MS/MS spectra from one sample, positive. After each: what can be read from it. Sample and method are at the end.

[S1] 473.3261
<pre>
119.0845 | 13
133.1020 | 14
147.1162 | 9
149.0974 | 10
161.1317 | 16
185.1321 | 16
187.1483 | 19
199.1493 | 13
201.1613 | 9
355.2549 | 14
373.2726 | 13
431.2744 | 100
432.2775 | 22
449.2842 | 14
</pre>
Best ion formula, uncertain: C29H45O5+. Observed at 5.2 min.
Peak assignments: 119.0845: C9H11+; 147.1162: C11H15+; 161.1317: C12H17+; 185.1321: C14H17+; 201.1613: C15H21+; 373.2726: C24H37O3+ (C5H8O2 lost); 431.2744: C26H39O5+ (C3H6 lost)

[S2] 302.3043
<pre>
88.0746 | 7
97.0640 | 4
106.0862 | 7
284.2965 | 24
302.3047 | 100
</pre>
C18H40NO2+; most likely C18H39NO2 as [M+H]+. No structure assigned. Observed at 6.0 min.

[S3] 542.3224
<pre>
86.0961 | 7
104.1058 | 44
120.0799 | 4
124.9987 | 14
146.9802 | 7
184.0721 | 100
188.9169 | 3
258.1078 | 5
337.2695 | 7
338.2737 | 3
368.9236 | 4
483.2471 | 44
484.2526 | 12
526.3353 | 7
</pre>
Best ion formula, uncertain: C26H50NNaO7P+. Likely class: Glycerophospholipids. Observed at 6.3 min.
Peak assignments: 86.0961: C5H12N+; 104.1058: C5H14NO+; 120.0799: C8H10N+; 146.9802: C2H5NaO4P+; 337.2695: C19H38NaO3+; 483.2471: C23H41NaO7P+ (C3H9N lost)

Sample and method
Source: Mus musculus
Acquired on: maXis
Preparation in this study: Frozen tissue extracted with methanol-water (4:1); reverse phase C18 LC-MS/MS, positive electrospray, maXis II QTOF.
This injection: extract: methanol-water (4:1); material: small intestine; method: C18 reverse phase, ESI positive, maXis II; treatment: gavage of labeled Phe-CA; latitude and longitude as deposited: 32.88 N, 117.23 W; medium: normal chow; sex: female
Project: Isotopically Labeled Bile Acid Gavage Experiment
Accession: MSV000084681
